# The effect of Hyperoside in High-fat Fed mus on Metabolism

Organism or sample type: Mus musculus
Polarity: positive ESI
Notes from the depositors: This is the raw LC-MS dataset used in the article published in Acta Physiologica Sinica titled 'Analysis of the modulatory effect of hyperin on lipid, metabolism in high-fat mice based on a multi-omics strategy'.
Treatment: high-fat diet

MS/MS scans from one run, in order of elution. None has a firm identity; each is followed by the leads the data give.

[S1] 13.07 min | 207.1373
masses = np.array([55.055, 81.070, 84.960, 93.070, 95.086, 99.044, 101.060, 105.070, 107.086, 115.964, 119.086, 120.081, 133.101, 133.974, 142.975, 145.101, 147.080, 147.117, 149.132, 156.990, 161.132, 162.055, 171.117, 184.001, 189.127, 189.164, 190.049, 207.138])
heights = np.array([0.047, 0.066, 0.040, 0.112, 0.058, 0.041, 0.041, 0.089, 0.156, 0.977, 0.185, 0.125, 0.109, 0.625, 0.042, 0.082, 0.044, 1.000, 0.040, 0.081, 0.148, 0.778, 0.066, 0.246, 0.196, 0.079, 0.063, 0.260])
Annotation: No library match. No confident formula. Neutral losses: H2O to 189.127, CH2O2 to 161.132, C2H4O2 to 147.117. By mass alone: 161.132 C12H17+, 147.117 C11H15+, 145.101 C11H13+, 133.101 C10H13+, 119.086 C9H11+, 107.086 C8H11+, 95.086 C7H11+, 93.070 C7H9+, 81.070 C6H9+.

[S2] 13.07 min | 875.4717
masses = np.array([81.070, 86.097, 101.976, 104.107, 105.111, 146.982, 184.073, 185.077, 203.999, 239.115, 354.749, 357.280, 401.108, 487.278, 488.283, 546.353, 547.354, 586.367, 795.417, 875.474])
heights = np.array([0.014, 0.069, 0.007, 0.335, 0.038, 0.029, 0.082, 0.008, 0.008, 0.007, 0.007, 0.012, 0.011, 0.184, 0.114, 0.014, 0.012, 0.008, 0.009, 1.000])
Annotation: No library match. No confident formula. By mass alone: 104.107 C5H14NO+, 86.097 C5H12N+. Often a marker: 104.107 (choline); isomers are possible.

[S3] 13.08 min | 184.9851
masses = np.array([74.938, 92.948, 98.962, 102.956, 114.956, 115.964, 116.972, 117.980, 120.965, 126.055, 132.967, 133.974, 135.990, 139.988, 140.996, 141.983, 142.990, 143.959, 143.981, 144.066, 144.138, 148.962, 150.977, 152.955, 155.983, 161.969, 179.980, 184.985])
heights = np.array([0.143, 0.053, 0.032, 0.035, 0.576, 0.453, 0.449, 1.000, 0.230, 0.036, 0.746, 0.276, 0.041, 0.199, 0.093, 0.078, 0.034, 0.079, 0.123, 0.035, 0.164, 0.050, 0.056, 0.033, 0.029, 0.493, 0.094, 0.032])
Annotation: Reads as inorganic or metal-containing ion.

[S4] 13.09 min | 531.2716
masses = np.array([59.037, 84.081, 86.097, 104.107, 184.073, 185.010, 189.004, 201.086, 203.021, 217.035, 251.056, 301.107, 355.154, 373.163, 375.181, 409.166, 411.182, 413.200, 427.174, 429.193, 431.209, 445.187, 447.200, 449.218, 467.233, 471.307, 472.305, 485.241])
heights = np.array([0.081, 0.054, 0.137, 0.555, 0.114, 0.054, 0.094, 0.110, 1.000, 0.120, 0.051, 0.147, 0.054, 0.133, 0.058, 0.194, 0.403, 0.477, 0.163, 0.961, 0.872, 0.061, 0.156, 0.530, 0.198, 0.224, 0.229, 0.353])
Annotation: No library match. No confident formula. By mass alone: 104.107 C5H14NO+, 86.097 C5H12N+, 84.081 C5H10N+. Often a marker: 104.107 (choline); isomers are possible.

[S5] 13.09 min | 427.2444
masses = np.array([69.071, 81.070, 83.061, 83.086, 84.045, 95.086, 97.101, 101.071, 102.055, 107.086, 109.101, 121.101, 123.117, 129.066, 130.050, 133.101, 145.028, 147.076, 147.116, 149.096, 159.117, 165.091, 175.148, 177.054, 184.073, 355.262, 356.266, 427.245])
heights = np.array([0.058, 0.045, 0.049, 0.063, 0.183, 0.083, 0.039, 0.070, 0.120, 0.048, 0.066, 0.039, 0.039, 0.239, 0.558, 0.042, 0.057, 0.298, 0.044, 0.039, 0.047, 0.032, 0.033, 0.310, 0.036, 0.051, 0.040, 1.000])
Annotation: The ion is C24H36NaO5+. This ion alone may not settle the call. Much of the strong signal is not assigned to this ion.

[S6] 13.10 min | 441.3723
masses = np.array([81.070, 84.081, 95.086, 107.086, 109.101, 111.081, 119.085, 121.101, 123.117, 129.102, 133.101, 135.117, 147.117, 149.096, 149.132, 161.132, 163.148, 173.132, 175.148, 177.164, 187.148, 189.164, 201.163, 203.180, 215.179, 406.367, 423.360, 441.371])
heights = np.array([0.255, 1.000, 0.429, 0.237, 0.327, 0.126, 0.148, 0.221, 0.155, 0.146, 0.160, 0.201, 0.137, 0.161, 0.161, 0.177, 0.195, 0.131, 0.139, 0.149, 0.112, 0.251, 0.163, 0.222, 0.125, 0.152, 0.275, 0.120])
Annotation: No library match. No confident formula. By mass alone: 173.132 C13H17+, 163.148 C12H19+, 149.132 C11H17+, 149.096 C10H13O+, 147.117 C11H15+, 135.117 C10H15+, 133.101 C10H13+, 129.102 C6H13N2O+, 123.117 C9H15+, 121.101 C9H13+, 119.085 C9H11+, 111.081 C7H11O+, 109.101 C8H13+, 107.086 C8H11+, 95.086 C7H11+, 84.081 C5H10N+, 81.070 C6H9+. Often a marker: 84.081 (lysine or pipecolate immonium); isomers are possible.

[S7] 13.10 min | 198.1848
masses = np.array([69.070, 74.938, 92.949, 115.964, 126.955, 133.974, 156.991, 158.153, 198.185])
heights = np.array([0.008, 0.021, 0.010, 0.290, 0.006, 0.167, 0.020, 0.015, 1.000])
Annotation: Best ion formula, uncertain: C12H24NO+. This spectrum alone may not be enough to confirm it.

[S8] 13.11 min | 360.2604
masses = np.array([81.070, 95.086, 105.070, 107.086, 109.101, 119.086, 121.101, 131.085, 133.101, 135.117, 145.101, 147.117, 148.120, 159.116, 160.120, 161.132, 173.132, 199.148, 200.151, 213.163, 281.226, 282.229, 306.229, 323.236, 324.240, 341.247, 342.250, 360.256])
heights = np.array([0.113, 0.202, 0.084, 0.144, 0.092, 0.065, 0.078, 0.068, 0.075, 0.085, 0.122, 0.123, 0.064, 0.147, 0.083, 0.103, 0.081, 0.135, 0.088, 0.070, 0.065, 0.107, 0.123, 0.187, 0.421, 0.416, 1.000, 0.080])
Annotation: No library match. No confident formula. Neutral losses: H2O to 342.250, 2 H2O to 324.240, 3 H2O to 306.229. By mass alone: 161.132 C12H17+, 159.116 C12H15+, 147.117 C11H15+, 145.101 C11H13+, 135.117 C10H15+, 133.101 C10H13+, 131.085 C10H11+, 121.101 C9H13+, 119.086 C9H11+, 109.101 C8H13+, 107.086 C8H11+, 105.070 C8H9+, 95.086 C7H11+, 81.070 C6H9+.

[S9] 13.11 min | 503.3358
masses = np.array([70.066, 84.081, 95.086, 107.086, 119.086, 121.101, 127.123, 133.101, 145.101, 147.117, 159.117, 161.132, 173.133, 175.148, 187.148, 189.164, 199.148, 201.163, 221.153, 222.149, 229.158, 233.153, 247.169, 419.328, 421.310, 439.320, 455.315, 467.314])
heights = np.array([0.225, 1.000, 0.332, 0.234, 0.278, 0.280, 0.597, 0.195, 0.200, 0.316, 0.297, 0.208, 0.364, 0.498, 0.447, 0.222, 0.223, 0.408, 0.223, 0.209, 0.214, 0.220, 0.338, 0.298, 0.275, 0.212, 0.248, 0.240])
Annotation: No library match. No confident formula. Neutral losses: CH2O2 + H2O to 439.320. By mass alone: 173.133 C13H17+, 161.132 C12H17+, 159.117 C12H15+, 147.117 C11H15+, 145.101 C11H13+, 133.101 C10H13+, 127.123 C7H15N2+, 121.101 C9H13+, 119.086 C9H11+, 107.086 C8H11+, 95.086 C7H11+, 84.081 C5H10N+. Often a marker: 84.081 (lysine or pipecolate immonium); isomers are possible.

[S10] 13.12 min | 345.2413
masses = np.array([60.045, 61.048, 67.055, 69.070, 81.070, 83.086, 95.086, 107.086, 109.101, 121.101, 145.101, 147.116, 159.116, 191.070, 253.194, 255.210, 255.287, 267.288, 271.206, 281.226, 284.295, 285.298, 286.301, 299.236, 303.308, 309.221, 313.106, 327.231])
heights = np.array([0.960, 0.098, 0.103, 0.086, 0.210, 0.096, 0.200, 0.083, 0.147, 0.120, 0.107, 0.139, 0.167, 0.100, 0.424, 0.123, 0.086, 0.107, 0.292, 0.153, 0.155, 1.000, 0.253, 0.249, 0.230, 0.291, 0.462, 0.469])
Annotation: The ion is C22H33O3+.

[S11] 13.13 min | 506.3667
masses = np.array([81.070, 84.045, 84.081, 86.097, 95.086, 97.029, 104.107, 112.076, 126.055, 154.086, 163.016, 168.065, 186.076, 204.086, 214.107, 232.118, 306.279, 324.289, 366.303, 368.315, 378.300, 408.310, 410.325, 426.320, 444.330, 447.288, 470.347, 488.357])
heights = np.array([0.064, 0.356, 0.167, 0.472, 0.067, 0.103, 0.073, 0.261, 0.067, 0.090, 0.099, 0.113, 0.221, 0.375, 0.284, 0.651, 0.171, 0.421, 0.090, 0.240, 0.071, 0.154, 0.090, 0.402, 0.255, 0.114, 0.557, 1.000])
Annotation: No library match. Formula candidates: C26H52NO8+, score 0.90. Top candidate: [M+H]+ of C26H51NO8. Assuming C26H52NO8+: peaks explained: 488.357 C26H50NO7+, 470.347 C26H48NO6+, 426.320 C24H44NO5+, 408.310 C24H42NO4+, 378.300 C23H40NO3+, 368.315 C22H42NO3+, 324.289 C20H38NO2+, 232.118 C10H18NO5+, 214.107 C10H16NO4+, 204.086 C8H14NO5+, 186.076 C8H12NO4+, 168.065 C8H10NO3+, 154.086 C8H12NO2+, 126.055 C6H8NO2+, 112.076 C6H10NO+, 104.107 C5H14NO+, 97.029 C5H5O2+, 95.086 C7H11+, 86.097 C5H12N+, 84.081 C5H10N+, 84.045 C4H6NO+, 81.070 C6H9+. Neutral losses: H2O to 488.357, 2 H2O to 470.347.

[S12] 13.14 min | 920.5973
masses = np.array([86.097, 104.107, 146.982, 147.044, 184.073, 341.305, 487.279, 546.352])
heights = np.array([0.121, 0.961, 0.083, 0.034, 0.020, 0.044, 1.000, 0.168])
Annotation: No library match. No confident formula. By mass alone: 104.107 C5H14NO+, 86.097 C5H12N+. Often a marker: 104.107 (choline); isomers are possible.

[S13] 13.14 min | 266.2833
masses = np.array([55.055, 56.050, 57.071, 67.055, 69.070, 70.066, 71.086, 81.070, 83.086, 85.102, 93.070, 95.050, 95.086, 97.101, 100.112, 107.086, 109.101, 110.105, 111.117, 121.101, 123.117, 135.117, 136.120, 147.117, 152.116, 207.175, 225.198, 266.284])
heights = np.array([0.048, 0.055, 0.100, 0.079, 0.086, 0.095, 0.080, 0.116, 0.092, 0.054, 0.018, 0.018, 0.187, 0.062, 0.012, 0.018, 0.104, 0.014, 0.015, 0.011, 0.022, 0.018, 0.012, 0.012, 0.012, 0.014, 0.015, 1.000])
ion = ["C4H7+", "C3H6N+", "C4H9+", "C5H7+ (C13H29N lost)", "C5H9+ (C13H27N lost)", "C4H8N+ (C14H28 lost)", "C5H11+ (C13H25N lost)", "C6H9+ (C12H27N lost)", "C6H11+ (C12H25N lost)", "C6H13+ (C12H23N lost)", "C7H9+ (C11H27N lost)", "", "C7H11+ (C11H25N lost)", "C7H13+ (C11H23N lost)", "C6H14N+ (C12H22 lost)", "C8H11+ (C10H25N lost)", "C8H13+ (C10H23N lost)", "", "C8H15+ (C10H21N lost)", "C9H13+ (C9H23N lost)", "C9H15+ (C9H21N lost)", "C10H15+ (C8H21N lost)", "", "", "", "", "", "precursor"]
Annotation: C18H36N+; most likely C18H35N as [M+H]+. No structure assigned.
Chance of each structure for C18H35N [M+H]+: 25% octadec-1-yn-1-amine, CCCCCCCCCCCCCCCCC#CN; 75% not listed

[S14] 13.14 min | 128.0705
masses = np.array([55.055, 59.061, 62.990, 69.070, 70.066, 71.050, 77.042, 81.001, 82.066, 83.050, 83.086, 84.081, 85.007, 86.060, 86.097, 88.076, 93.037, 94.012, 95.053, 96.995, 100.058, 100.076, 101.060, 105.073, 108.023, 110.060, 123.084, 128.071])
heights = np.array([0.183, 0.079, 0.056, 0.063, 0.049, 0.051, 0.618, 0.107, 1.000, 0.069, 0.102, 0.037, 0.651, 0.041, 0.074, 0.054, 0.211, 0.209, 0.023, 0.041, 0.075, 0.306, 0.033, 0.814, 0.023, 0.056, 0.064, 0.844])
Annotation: The ion is C6H10NO2+.

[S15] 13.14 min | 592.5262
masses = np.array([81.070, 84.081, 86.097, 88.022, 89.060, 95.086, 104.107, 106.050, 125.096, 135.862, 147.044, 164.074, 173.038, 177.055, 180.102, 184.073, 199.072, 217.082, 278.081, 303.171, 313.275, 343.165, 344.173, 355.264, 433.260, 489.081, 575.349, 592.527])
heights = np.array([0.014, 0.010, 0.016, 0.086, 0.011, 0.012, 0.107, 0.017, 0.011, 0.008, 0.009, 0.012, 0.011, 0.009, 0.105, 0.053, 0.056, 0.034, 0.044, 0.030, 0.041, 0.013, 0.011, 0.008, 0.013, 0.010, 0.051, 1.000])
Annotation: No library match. No confident formula. By mass alone: 125.096 C8H13O+, 106.050 C3H8NO3+, 104.107 C5H14NO+, 95.086 C7H11+, 89.060 C4H9O2+, 86.097 C5H12N+, 84.081 C5H10N+. Often a marker: 104.107 (choline); isomers are possible.
